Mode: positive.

{"Id": "F1", "PrecursorMz": 211.1328, "masses": [105.035, 111.083, 135.114, 149.059, 149.146, 150.063, 175.115, 193.121, 195.134, 211.132], "heights": [435, 118, 109, 999, 135, 150, 105, 266, 120, 613], "ann": ["C7H5O+ (loss of C5H14O2)", "", "", "C9H9O2+ (loss of C3H10O)", "", "", "", "C12H17O2+ (loss of H2O)", "", "C12H19O3+ (precursor)"]}
Best ion formula, uncertain: C12H19O3+. Retention 4.6 min.

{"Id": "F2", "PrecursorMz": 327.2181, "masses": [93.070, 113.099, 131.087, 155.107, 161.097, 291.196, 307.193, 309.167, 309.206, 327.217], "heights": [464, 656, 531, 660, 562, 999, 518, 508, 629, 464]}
Best ion formula, uncertain: C18H31O5+. Much of the strong signal is not assigned to this ion. Retention 4.4 min.

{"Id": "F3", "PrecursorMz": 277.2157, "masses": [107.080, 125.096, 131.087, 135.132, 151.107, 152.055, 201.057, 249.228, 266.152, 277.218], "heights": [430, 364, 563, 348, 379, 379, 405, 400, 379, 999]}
Best ion formula, uncertain: C18H29O2+. A better scan would help confirm this. Much of the strong signal is not assigned to this ion. Retention 4.4 min.

{"Id": "F4", "PrecursorMz": 313.2377, "masses": [95.085, 107.087, 139.112, 149.060, 155.105, 165.125, 249.225, 277.217, 278.219, 295.227], "heights": [237, 178, 222, 517, 263, 265, 185, 999, 207, 717], "ann": ["C7H11+", "C8H11+", "C9H15O+ (loss of C9H18O3)", "C9H9O2+ (loss of C9H24O2)", "", "", "", "C18H29O2+ (loss of 2 H2O)", "", "C18H31O3+ (loss of H2O)"]}
Best ion formula, uncertain: C18H33O4+. Retention 4.3 min.

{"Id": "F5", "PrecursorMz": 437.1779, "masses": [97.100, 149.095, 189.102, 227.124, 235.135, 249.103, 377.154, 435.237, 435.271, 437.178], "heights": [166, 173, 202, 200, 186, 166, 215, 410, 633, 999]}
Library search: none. No confident formula. Mass differences fit C2H4O2 to 377.154. Low-mass fragments fit 97.100 C7H13+. Retention 4.4 min.

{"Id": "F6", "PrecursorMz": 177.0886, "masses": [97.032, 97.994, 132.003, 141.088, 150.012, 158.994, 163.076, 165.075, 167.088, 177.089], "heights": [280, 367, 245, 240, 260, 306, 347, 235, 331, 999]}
The ion is C9H14NaO2+. Another ion of the same compound would help confirm this. Much of the strong signal is not assigned to this ion. Retention 4.4 min.

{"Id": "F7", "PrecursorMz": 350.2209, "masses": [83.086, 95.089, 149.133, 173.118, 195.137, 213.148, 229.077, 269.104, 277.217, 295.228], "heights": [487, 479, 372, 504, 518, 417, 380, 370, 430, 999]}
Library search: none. No confident formula. Low-mass fragments fit 149.133 C11H17+, 83.086 C6H11+. Retention 4.3 min.

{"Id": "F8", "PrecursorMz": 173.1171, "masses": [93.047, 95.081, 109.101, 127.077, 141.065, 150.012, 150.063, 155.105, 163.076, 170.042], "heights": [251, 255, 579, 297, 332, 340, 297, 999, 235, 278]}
C9H17O3+; most likely C9H16O3 as [M+H]+. No structure assigned. Much of the strong signal is not assigned to this ion. Retention 4.6 min.

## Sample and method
Source: Homo sapiens
Instrument: maXis (Bruker Daltonics maXis series)
Preparation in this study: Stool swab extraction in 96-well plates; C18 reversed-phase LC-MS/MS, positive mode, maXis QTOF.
Run details: material: human stool
Title: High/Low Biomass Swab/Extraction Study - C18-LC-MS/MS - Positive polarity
